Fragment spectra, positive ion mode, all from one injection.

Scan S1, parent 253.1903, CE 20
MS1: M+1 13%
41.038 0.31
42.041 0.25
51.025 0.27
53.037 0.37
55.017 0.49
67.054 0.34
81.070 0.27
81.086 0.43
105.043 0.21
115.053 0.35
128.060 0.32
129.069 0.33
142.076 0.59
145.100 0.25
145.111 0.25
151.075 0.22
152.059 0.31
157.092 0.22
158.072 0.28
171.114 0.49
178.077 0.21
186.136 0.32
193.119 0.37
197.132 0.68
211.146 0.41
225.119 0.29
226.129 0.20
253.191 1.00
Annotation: Tentative composition C19H25+. A better scan would help confirm this. RT 10.5 min.

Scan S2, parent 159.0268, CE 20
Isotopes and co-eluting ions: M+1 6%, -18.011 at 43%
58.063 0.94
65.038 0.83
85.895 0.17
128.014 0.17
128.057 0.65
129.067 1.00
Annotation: Tentative composition C6H7O5+. Another ion of the same compound would help confirm this. Some main peaks are unassigned, so the spectrum may be mixed. RT 10.3 min.

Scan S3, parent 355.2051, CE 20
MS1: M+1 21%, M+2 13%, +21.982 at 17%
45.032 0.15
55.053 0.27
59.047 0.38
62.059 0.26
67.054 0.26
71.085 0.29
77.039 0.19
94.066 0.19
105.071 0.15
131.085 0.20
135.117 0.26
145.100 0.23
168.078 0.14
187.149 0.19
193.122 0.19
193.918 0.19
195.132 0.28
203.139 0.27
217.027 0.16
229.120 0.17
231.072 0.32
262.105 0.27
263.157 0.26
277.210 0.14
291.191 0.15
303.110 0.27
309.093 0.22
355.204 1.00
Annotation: Precursor loses CH2O2 + H2O to 291.191. Fragments with one fitting formula: 94.066 C6H8N+, 71.085 C5H11+, 62.059 C2H8NO+, 59.047 C3H7O+, 55.053 C4H7+, 45.032 C2H5O+. RT 10.5 min.

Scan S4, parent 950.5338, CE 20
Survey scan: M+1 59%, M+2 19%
84.081 0.06 <C5H10N+>
86.095 0.07 <C5H12N+>
147.114 0.05
159.025 0.06
199.018 0.06
255.206 0.34
256.209 0.10
270.232 0.05
273.218 0.93 <C19H29O+>
274.221 0.17
291.114 0.06 <C23H15+>
291.228 0.21 <C19H31O2+>
292.228 0.05 <C18H30NO2+>
308.256 0.05 <C19H34NO2+>
327.148 0.05
390.081 0.05
431.233 0.23 <C32H31O+>
432.242 0.06 <C17H38NO11+>
449.246 0.23
468.263 0.16 <C35H34N+>
484.285 1.00
485.286 0.17
486.286 0.08
489.234 0.06 <C23H37O11+>
490.244 0.06
734.446 0.05
773.317 0.06
939.230 0.08
Annotation: Tentative composition C50H80NO16+. Another ion of the same compound would help confirm this. RT 10.9 min.

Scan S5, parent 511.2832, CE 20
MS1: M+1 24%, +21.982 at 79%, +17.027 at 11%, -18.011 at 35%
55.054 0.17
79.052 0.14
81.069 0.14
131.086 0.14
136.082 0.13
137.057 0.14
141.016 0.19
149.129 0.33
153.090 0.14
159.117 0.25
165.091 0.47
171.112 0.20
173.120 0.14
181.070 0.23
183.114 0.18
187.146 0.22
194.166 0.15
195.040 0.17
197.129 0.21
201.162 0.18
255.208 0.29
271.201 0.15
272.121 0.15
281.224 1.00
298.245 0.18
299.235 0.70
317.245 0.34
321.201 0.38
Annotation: Formula candidates: C22H43N2O11+, score 0.09. Fragments with one fitting formula: 55.054 C4H7+. RT 10.3 min.

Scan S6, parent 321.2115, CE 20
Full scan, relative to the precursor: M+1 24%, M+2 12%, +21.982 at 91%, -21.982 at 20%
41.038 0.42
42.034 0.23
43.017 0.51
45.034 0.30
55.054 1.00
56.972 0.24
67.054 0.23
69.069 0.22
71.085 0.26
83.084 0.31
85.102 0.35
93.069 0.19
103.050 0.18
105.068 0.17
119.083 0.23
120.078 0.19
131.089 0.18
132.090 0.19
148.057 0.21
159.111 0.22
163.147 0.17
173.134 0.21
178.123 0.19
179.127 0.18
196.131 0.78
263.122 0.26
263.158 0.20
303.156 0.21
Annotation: Formula candidates: C13H29N4O5+, score 0.15. Fragments with one fitting formula: 85.102 C6H13+, 83.084 C6H11+, 71.085 C5H11+, 69.069 C5H9+, 55.054 C4H7+, 45.034 C2H5O+, 43.017 C2H3O+, 42.034 C2H4N+, 41.038 C3H5+. RT 10.5 min.

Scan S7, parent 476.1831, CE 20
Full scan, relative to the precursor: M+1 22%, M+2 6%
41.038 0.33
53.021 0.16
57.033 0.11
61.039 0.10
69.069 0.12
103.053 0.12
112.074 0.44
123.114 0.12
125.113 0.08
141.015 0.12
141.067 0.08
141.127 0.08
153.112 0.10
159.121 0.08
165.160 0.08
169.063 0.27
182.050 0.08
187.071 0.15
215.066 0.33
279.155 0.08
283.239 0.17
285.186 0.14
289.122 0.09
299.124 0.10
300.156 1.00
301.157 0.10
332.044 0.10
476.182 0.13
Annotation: Precursor loses C6H8O6 to 300.156. Fragments with one fitting formula: 69.069 C5H9+, 57.033 C3H5O+, 41.038 C3H5+. RT 10.6 min.

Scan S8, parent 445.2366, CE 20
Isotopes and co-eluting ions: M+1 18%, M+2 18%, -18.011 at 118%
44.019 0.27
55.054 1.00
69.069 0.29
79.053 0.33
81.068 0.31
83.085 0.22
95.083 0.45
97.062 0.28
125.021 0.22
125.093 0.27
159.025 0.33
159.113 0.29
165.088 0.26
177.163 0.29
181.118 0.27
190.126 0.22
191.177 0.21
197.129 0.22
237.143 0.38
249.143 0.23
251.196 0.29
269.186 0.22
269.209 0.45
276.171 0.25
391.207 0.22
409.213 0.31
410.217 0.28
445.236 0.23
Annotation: Formula candidates: C20H38NaO9+, score 0.19. Precursor loses 2 H2O to 409.213, 3 H2O to 391.207, C6H8O6 to 269.209. Fragments with one fitting formula: 83.085 C6H11+, 69.069 C5H9+, 55.054 C4H7+. RT 10.5 min.

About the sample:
Source: Homo sapiens
Acquired on: Bruker TIMS tof MS
Material: urine
Extract: untreated raw urine
Sample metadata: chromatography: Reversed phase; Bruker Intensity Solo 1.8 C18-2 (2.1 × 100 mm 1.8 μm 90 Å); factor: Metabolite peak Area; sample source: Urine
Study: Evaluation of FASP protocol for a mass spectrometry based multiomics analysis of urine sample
